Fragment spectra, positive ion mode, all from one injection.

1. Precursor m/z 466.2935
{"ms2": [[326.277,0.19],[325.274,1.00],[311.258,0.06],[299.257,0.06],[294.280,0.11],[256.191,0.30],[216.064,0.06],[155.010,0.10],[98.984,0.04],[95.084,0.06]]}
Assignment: Tentatively the lipid LPE 17:1 (C22H44NO7P, [M+H]+). Confidence 0.51. Observed at 618 s.
Assigned peaks: m/z 95.084 C7H11+; m/z 98.984 H4O4P+; m/z 155.010 C3H8O5P+; m/z 256.191 C14H26NO3+; m/z 294.280 C19H36NO+; m/z 299.257 C18H35O3+; m/z 311.258 C19H35O3+; m/z 325.274 C20H37O3+

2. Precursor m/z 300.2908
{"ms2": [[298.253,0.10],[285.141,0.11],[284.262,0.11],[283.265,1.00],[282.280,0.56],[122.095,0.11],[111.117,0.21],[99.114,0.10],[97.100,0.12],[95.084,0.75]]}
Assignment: C18H38NO2+; most likely C18H37NO2 as [M+H]+. No structure assigned. Confidence 0.86. Observed at 720 s.
Chance of each structure for C18H37NO2 [M+H]+: Palmitoylethanolamide, CCCCCCCCCCCCCCCC(=O)NCCO (0.11); none of these (0.89)
Assigned peaks: m/z 95.084 C7H11+; m/z 97.100 C7H13+; m/z 111.117 C8H15+; m/z 122.095 C8H12N+; m/z 282.280 C18H36NO+

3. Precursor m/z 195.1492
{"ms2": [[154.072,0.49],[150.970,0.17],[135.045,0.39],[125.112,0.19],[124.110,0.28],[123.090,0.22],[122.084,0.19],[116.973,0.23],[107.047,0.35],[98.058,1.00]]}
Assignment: No confident formula. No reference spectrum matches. Observed at 629 s.

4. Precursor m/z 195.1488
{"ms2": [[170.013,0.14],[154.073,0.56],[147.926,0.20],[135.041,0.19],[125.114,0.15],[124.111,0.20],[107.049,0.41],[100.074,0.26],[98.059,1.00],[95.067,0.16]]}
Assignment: No confident formula. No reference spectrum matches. Observed at 666 s.

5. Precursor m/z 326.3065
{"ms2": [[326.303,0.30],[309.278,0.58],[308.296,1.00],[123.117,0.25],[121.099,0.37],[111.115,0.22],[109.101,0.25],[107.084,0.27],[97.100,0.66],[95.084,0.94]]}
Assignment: Tentative composition C20H40NO2+. Confidence 0.80. Observed at 734 s.
Assigned peaks: m/z 95.084 C7H11+; m/z 97.100 C7H13+; m/z 107.084 C8H11+; m/z 109.101 C8H13+; m/z 111.115 C8H15+; m/z 121.099 C9H13+; m/z 123.117 C9H15+; m/z 308.296 C20H38NO+; m/z 309.278 C20H37O2+; m/z 326.303 precursor

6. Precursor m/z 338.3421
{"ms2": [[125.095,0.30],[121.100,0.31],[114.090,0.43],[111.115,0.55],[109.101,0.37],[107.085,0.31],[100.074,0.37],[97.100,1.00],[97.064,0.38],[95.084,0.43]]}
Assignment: Tentatively the lipid FA 22:1 amide (C22H43NO, [M+H]+). Confidence 0.53. Observed at 874 s.
Assigned peaks: m/z 95.084 C7H11+; m/z 97.064 C6H9O+; m/z 97.100 C7H13+; m/z 100.074 C5H10NO+; m/z 107.085 C8H11+; m/z 109.101 C8H13+; m/z 111.115 C8H15+; m/z 114.090 C6H12NO+; m/z 121.100 C9H13+; m/z 125.095 C8H13O+

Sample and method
Organism or sample type: Photorhabdus or Xenorhabdus
Instrument: impact
Preparation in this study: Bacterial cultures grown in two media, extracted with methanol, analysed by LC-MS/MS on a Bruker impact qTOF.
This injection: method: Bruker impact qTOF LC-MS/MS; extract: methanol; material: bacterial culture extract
Dataset: PhotoXeno Thai screen
